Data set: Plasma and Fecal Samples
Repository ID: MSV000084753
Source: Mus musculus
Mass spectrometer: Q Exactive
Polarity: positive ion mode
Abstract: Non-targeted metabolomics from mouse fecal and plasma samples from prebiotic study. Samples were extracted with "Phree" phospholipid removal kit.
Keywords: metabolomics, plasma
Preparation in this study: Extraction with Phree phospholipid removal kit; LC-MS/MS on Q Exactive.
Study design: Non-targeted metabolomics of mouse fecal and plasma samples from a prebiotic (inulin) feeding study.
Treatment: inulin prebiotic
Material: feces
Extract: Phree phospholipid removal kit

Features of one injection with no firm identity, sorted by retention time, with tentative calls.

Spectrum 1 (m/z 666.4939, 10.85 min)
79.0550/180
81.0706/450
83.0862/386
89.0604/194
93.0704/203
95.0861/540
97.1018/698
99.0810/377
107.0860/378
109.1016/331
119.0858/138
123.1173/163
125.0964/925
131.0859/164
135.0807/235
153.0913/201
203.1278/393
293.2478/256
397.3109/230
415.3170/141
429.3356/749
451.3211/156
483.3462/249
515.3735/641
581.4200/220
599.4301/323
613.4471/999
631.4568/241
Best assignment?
Mass differences fit H2O + NH3 to 631.4568. Small ions: 135.0807 C9H11O+, 131.0859 C10H11+, 125.0964 C8H13O+, 123.1173 C9H15+, 119.0858 C9H11+, 109.1016 C8H13+, 107.0860 C8H11+, 99.0810 C6H11O+, 97.1018 C7H13+, 95.0861 C7H11+, 93.0704 C7H9+, 89.0604 C4H9O2+, 83.0862 C6H11+, 81.0706 C6H9+, 79.0550 C6H7+. Often a marker: 89.0604 (polyethylene glycol unit); isomers are possible. Formula: undetermined. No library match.

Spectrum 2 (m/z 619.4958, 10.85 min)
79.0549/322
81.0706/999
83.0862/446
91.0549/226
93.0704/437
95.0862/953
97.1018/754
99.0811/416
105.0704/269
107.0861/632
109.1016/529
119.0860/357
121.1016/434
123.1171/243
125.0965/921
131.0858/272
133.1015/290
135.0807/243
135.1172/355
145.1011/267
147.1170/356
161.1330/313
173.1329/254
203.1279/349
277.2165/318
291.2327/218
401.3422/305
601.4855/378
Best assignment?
Mass differences fit H2O to 601.4855. Candidate ion formulas, none certain: C38H67O6+ (100% of fragment height). Top candidate: [M+H]+ of C38H66O6. Assuming C38H67O6+: fragments: 601.4855 C38H65O5+, 401.3422 C27H45O2+, 291.2327 C19H31O2+, 277.2165 C18H29O2+, 203.1279 C10H19O4+, 173.1329 C13H17+, 161.1330 C12H17+, 147.1170 C11H15+, 145.1011 C11H13+, 135.1172 C10H15+, 135.0807 C9H11O+, 133.1015 C10H13+, 131.0858 C10H11+, 125.0965 C8H13O+, 123.1171 C9H15+, 121.1016 C9H13+, 119.0860 C9H11+, 109.1016 C8H13+, 107.0861 C8H11+, 105.0704 C8H9+, 99.0811 C6H11O+, 97.1018 C7H13+, 95.0862 C7H11+, 93.0704 C7H9+, 91.0549 C7H7+, 83.0862 C6H11+, 81.0706 C6H9+, 79.0549 C6H7+. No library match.

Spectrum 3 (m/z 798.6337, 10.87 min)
79.0550/38
81.0706/322 C6H9+
83.0862/610 C6H11+
85.0655/50 C5H9O+
85.1019/116 C6H13+
87.0447/191 C4H7O2+
89.0604/999
93.0706/35
95.0862/361 C7H11+
97.1018/692 C7H13+
99.0809/38
107.0707/36
107.0862/44 C8H11+
109.1017/247 C8H13+
111.1173/345 C8H15+
117.0914/309 C6H13O2+
123.1172/134 C9H15+
125.0963/35
125.1328/119 C9H17+
129.0914/38
131.0704/38
131.1070/64 C7H15O2+
133.0862/419
137.1326/65 C10H17+
161.1176/83 C8H17O3+
173.1177/40
177.1125/181
339.3259/75 C22H43O2+
Annotation?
Tentative composition C42H88NO12+. Confidence 0.52.

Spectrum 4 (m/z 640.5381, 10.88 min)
81.0706/44 C6H9+
83.0862/125 C6H11+
85.1019/461 C6H13+
87.0447/113 C4H7O2+
87.0812/27
89.0603/999
95.0861/36
97.1018/200 C7H13+
99.1174/62 C7H15+
109.1017/25
111.1173/124 C8H15+
113.1330/27
117.0914/215 C6H13O2+
125.1328/45 C9H17+
129.0914/25
131.1070/74 C7H15O2+
133.0862/199
135.1018/22
141.1641/24
161.1175/56 C8H17O3+
175.1330/24
177.1124/133
187.1121/25
221.1381/25
225.2579/28
269.2841/38
313.3102/183 C20H41O2+
357.3367/64
Best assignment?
[M+NH4]+ of C34H70O9; a weak lead is CCCCCCCCCCCCCCCOCC(C)OCC(C)OCC(C)OCCOCCOCCOCCOCCO or something close to it. Likely class: Organooxygen compounds. This scan alone may not settle the call. Confidence 0.51.

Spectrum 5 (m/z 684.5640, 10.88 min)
81.0706/103 C6H9+
83.0862/158 C6H11+
85.1019/525 C6H13+
87.0447/127 C4H7O2+
89.0604/999
93.0704/47 C7H9+
95.0862/89 C7H11+
97.1018/242 C7H13+
99.1174/62 C7H15+
107.0860/47 C8H11+
109.1017/81 C8H13+
111.1173/137 C8H15+
117.0914/278 C6H13O2+
121.1015/45 C9H13+
125.1329/46 C9H17+
131.1069/47 C7H15O2+
133.0862/268
135.1170/49 C10H15+
149.1327/47 C11H17+
159.1172/45 C12H15+
161.1176/59 C8H17O3+
173.1179/82 C9H17O3+
177.1126/139
187.1335/55 C10H19O3+
269.2834/44 C18H37O+
277.2169/74 C18H29O2+
313.3101/119 C20H41O2+
357.3361/74 C22H45O3+
What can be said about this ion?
[M+NH4]+ of C36H74O10; a weak lead is CCCCCCCCCCCCCCCCCCOCCOCCOCCOCCOCCOCCOCCOCCOCCO or something close to it. Confidence 0.52.

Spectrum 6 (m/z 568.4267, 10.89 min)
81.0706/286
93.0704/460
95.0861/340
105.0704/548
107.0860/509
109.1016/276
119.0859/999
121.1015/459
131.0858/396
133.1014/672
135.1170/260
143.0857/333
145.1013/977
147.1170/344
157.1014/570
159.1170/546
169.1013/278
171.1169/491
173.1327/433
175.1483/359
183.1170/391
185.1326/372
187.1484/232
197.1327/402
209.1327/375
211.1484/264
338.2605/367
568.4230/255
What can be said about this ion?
Small ions: 173.1327 C13H17+, 171.1169 C13H15+, 169.1013 C13H13+, 159.1170 C12H15+, 157.1014 C12H13+, 147.1170 C11H15+, 145.1013 C11H13+, 143.0857 C11H11+, 135.1170 C10H15+, 133.1014 C10H13+, 131.0858 C10H11+, 121.1015 C9H13+, 119.0859 C9H11+, 109.1016 C8H13+, 107.0860 C8H11+, 105.0704 C8H9+, 95.0861 C7H11+, 93.0704 C7H9+, 81.0706 C6H9+. Candidate ion formulas, none certain: C38H54N3O+ (100% of fragment height). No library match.

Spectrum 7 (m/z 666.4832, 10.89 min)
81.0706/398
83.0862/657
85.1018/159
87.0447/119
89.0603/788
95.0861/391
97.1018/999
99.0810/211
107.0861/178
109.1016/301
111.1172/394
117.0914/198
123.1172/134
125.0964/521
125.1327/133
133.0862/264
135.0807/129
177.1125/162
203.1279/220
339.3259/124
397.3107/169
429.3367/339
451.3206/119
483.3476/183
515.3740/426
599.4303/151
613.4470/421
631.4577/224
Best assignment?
Small ions: 135.0807 C9H11O+, 133.0862 C6H13O3+, 125.1327 C9H17+, 125.0964 C8H13O+, 123.1172 C9H15+, 117.0914 C6H13O2+, 111.1172 C8H15+, 109.1016 C8H13+, 107.0861 C8H11+, 99.0810 C6H11O+, 97.1018 C7H13+, 95.0861 C7H11+, 89.0603 C4H9O2+, 87.0447 C4H7O2+, 85.1018 C6H13+, 83.0862 C6H11+, 81.0706 C6H9+. Often a marker: 133.0862 (polyethylene glycol unit), 89.0603 (polyethylene glycol unit); isomers are possible. Formula: undetermined. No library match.

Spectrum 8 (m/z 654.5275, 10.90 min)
79.0550/144 C6H7+
81.0706/714 C6H9+
83.0863/272 C6H11+
85.1019/301 C6H13+
87.0447/204 C4H7O2+
89.0604/465
93.0705/249 C7H9+
95.0862/710 C7H11+
97.1018/323 C7H13+
103.0395/999 C4H7O3+
103.0759/208 C5H11O2+
105.0704/148 C8H9+
107.0861/232 C8H11+
109.1017/417 C8H13+
119.0860/210 C9H11+
121.1015/244 C9H13+
123.1172/239 C9H15+
125.0964/218 C8H13O+
133.0862/191
133.1014/159 C10H13+
135.1171/177 C10H15+
137.1327/143 C10H17+
147.1171/197 C11H15+
149.1328/155 C11H17+
161.1326/158 C12H17+
277.2166/155 C18H29O2+
293.2476/405 C19H33O2+
401.3421/165
Best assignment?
Tentative composition C38H72NO7+. This scan alone may not settle the call. Confidence 0.65.

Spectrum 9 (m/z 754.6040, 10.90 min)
81.0706/344 C6H9+
83.0862/617 C6H11+
85.0766/50
85.1019/135 C6H13+
87.0447/205 C4H7O2+
87.0814/38
89.0604/999
95.0861/386 C7H11+
97.1018/843 C7H13+
109.1017/289 C8H13+
111.1173/453 C8H15+
117.0914/324 C6H13O2+
121.1018/46 C9H13+
123.1172/157 C9H15+
125.1327/126 C9H17+
129.0916/51 C7H13O2+
131.0711/39
131.1065/47 C7H15O2+
133.0862/417
135.1174/41 C10H15+
137.1326/87 C10H17+
151.1485/43 C11H19+
161.1175/76 C8H17O3+
173.1177/45 C9H17O3+
177.1124/210
221.1382/50
339.3257/90 C22H43O2+
383.3503/60
What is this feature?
C40H84NO11+; most likely C40H80O11 as [M+NH4]+. No structure assigned. Confidence 0.73.
Structure candidates for C40H80O11 [M+NH4]+, most likely first: CCCCCCCCC=CCCCCCCCCOCCOCCOCCOCCOCCOCCOCCOCCOCCOCCOCC (in silico): 0.08; CC(=CCOCCOCCOCCOCCOCCOCCOCCOCCOCCOCCO)CCCC(C)CCCC(C)CCCC(C)C (in silico): 0.04; none of these: 0.88

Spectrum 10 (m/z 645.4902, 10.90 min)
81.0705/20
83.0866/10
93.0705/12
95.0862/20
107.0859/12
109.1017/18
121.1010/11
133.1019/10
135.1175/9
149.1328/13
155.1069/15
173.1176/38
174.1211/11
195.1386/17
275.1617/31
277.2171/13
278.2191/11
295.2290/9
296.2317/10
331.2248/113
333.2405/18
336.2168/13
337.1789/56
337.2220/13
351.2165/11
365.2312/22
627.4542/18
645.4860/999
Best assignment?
Small ions: 173.1176 C9H17O3+, 155.1069 C9H15O2+, 149.1328 C11H17+, 135.1175 C10H15+, 133.1019 C10H13+, 121.1010 C9H13+, 109.1017 C8H13+, 107.0859 C8H11+, 95.0862 C7H11+, 93.0705 C7H9+, 81.0705 C6H9+. Formula: undetermined. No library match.

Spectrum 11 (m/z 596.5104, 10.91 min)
81.0706/32
83.0863/241 C6H11+
85.1019/661 C6H13+
87.0447/137 C4H7O2+
87.0811/63 C5H11O+
89.0604/999
97.1018/361 C7H13+
99.1174/91 C7H15+
111.1173/190 C8H15+
113.1329/44 C8H17+
117.0915/291 C6H13O2+
125.1328/74 C9H17+
127.1486/31
129.0912/25
131.1069/81 C7H15O2+
133.0862/261
135.1019/33
141.1641/35
155.1797/33
161.1175/34
175.1331/77 C9H19O3+
177.1124/91
221.1385/76
225.2581/40
269.2841/98 C18H37O+
313.3104/112 C20H41O2+
357.3368/181
579.4850/33
Which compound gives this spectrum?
C32H70NO8+; most likely C32H66O8 as [M+NH4]+. No structure assigned. Likely class: Organooxygen compounds. Confidence 0.76.
Structure candidates for C32H66O8 [M+NH4]+, most likely first: CCCCCCCCCCCCCCOCC(C)OCC(C)OCC(C)OCC(C)OCCOCCOCCO: 0.26; none of these: 0.74

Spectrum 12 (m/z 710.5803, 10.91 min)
81.0706/404 C6H9+
83.0863/697 C6H11+
85.1019/144 C6H13+
87.0447/217 C4H7O2+
87.0811/40 C5H11O+
89.0604/999
95.0862/446 C7H11+
97.1018/857 C7H13+
109.1017/318 C8H13+
111.1173/488 C8H15+
117.0914/328 C6H13O2+
121.1016/40
123.1172/165 C9H15+
125.1328/166 C9H17+
129.0913/60 C7H13O2+
130.1229/57
131.1069/70 C7H15O2+
133.0862/420
135.1168/39
137.1327/87 C10H17+
151.1483/52 C11H19+
161.1176/80 C8H17O3+
175.1334/37
177.1124/190
221.1382/53
297.2790/42 C19H37O2+
339.3264/106 C22H43O2+
383.3524/93 C24H47O3+
Best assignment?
C38H80NO10+; most likely C38H76O10 as [M+NH4]+. No structure assigned. Confidence 0.77.
Structure candidates for C38H76O10 [M+NH4]+, most likely first: CCCCCCCCC=CCCCCCCCCOCCOCCOCCOCCOCCOCCOCCOCCOCCOCC: 0.23; none of these: 0.77

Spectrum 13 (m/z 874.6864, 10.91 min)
81.0707/27
83.0862/115 C6H11+
85.0655/26
85.1019/392 C6H13+
87.0448/197 C4H7O2+
89.0604/999 C4H9O2+
97.1018/174 C7H13+
99.1175/50 C7H15+
111.1173/97 C8H15+
113.0603/24
113.1329/26
117.0915/345 C6H13O2+
125.1327/38
127.1488/20
129.0914/52 C7H13O2+
131.0706/31
131.1068/41 C7H15O2+
133.0862/329 C6H13O3+
135.1018/22
161.1176/78 C8H17O3+
175.0971/25
175.1331/28
177.1124/131 C8H17O4+
221.1383/41 C10H21O5+
225.2579/21
269.2849/33
313.3102/98 C20H41O2+
357.3367/48 C22H45O3+
What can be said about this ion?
C45H96NO14+; most likely C45H92O14 as [M+NH4]+. No structure assigned. Confidence 0.71.

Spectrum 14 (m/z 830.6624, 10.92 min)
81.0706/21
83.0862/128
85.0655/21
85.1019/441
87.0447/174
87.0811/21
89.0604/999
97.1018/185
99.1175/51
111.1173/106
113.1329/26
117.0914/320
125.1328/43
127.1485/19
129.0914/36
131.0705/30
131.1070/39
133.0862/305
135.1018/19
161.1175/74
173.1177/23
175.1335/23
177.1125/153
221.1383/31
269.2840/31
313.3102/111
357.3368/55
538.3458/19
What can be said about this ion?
Small ions: 161.1175 C8H17O3+, 133.0862 C6H13O3+, 117.0914 C6H13O2+, 111.1173 C8H15+, 99.1175 C7H15+, 97.1018 C7H13+, 89.0604 C4H9O2+, 87.0447 C4H7O2+, 85.1019 C6H13+, 83.0862 C6H11+. Often a marker: 133.0862 (polyethylene glycol unit), 89.0604 (polyethylene glycol unit); isomers are possible. Formula: undetermined. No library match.

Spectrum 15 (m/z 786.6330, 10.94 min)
81.0705/18
83.0862/141 C6H11+
85.1019/450 C6H13+
87.0447/159 C4H7O2+
87.0811/25
89.0604/999
97.1018/205 C7H13+
99.1174/55 C7H15+
111.1173/121 C8H15+
113.1329/25
117.0914/303 C6H13O2+
125.1328/44 C9H17+
127.1483/19
129.0912/35
131.0705/29
131.1069/44 C7H15O2+
133.0862/272
135.1018/22
141.1641/19
155.1797/22
161.1174/67 C8H17O3+
175.1330/25
177.1124/139
221.1383/29
225.2580/26
269.2842/40
313.3104/113 C20H41O2+
357.3368/57 C22H45O3+
Identity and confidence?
[M+NH4]+ of C41H84O12; a weak lead is CCCCCCCCCCCCCCOCC(C)OCC(C)OCC(C)OCC(C)OCC(C)OCCOCCOCCOCCOCCOCCO or something close to it. Likely class: Organooxygen compounds. Confidence 0.51.
Structure candidates for C41H84O12 [M+NH4]+, most likely first: CCCCCCCCCCCCCCOCC(C)OCC(C)OCC(C)OCC(C)OCC(C)OCCOCCOCCOCCOCCOCCO: 0.12; none of these: 0.88

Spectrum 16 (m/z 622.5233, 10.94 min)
79.0550/79 C6H7+
81.0706/689 C6H9+
83.0862/789 C6H11+
85.1019/178 C6H13+
87.0447/136 C4H7O2+
89.0604/804
93.0705/163 C7H9+
95.0861/761 C7H11+
97.1018/999 C7H13+
107.0860/123 C8H11+
109.1016/546 C8H13+
111.1173/539 C8H15+
117.0914/280 C6H13O2+
119.0860/98 C9H11+
121.1015/143 C9H13+
123.1171/265 C9H15+
125.0964/87 C8H13O+
125.1328/160 C9H17+
131.1070/79 C7H15O2+
133.0862/342
135.1171/93 C10H15+
137.1327/136 C10H17+
149.1328/89 C11H17+
173.1175/106 C9H17O3+
177.1128/116
277.2166/128 C18H29O2+
339.3261/88 C22H43O2+
383.3526/150
What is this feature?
C34H72NO8+; most likely C34H68O8 as [M+NH4]+. No structure assigned. Confidence 0.88.

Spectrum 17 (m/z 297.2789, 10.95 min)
79.0549/189 C6H7+
81.0706/740 C6H9+
83.0862/789 C6H11+
85.1018/267 C6H13+
93.0705/460 C7H9+
95.0861/849 C7H11+
97.0653/332 C6H9O+
97.1017/806 C7H13+
107.0860/513 C8H11+
109.1016/512 C8H13+
111.0809/279 C7H11O+
111.1172/407 C8H15+
121.1015/880 C9H13+
123.1171/250 C9H15+
125.0964/205 C8H13O+
125.1328/119 C9H17+
135.1170/940 C10H15+
137.1327/137 C10H17+
139.1119/184 C9H15O+
149.1327/643 C11H17+
151.1482/106 C11H19+
153.1275/134 C10H17O+
163.1483/357 C12H19+
165.1639/113 C12H21+
177.1639/238
191.1796/182
247.2422/999 C18H31+ (CH6O2 lost)
265.2527/645 C18H33O+ (CH4O lost)
Best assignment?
C19H37O2+; most likely C19H36O2 as [M+H]+. No structure assigned. Confidence 0.84.

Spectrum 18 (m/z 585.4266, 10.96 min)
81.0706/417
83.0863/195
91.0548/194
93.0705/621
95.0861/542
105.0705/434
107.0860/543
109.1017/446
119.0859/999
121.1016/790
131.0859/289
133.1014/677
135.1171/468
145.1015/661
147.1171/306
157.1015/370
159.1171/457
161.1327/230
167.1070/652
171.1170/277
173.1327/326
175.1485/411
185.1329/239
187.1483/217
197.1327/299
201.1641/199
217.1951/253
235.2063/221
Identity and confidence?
Small ions: 173.1327 C13H17+, 171.1170 C13H15+, 161.1327 C12H17+, 159.1171 C12H15+, 157.1015 C12H13+, 147.1171 C11H15+, 145.1015 C11H13+, 135.1171 C10H15+, 133.1014 C10H13+, 131.0859 C10H11+, 121.1016 C9H13+, 119.0859 C9H11+, 109.1017 C8H13+, 107.0860 C8H11+, 105.0705 C8H9+, 95.0861 C7H11+, 93.0705 C7H9+, 91.0548 C7H7+, 83.0863 C6H11+, 81.0706 C6H9+. Often a marker: 91.0548 (benzyl or tropylium); isomers are possible. Formula: undetermined. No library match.

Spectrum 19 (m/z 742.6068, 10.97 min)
81.0706/24
83.0862/147 C6H11+
85.1018/501 C6H13+
87.0447/137 C4H7O2+
87.0811/29
89.0603/999
97.1018/224 C7H13+
99.1174/56 C7H15+
111.1173/127 C8H15+
113.1329/31
117.0914/310 C6H13O2+
125.1328/57 C9H17+
127.1484/20
129.0914/33
131.0704/25
131.1068/54 C7H15O2+
133.0861/252
135.1017/28
141.1639/22
155.1794/21
161.1175/52 C8H17O3+
175.1331/32
177.1123/137
221.1384/42
225.2580/32
269.2840/54 C18H37O+
313.3103/133 C20H41O2+
357.3365/95 C22H45O3+
What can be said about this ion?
C39H84NO11+; most likely C39H80O11 as [M+NH4]+. No structure assigned. Likely class: Organooxygen compounds. Confidence 0.85.
